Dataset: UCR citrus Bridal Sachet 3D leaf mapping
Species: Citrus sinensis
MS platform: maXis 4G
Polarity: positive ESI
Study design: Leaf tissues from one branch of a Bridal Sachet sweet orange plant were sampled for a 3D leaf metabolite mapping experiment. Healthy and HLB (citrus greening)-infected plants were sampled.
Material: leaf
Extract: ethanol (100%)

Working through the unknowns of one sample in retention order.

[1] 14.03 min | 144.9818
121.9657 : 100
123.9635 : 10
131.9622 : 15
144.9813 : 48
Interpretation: Reads as inorganic or metal-containing ion.

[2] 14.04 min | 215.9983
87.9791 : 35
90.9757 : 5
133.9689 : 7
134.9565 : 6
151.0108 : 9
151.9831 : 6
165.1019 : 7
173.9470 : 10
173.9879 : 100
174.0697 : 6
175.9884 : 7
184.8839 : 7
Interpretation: Reads as inorganic or metal-containing ion. This scan alone may not settle the call.

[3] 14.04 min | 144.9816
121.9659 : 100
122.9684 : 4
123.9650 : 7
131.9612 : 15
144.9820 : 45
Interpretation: Reads as inorganic or metal-containing ion.
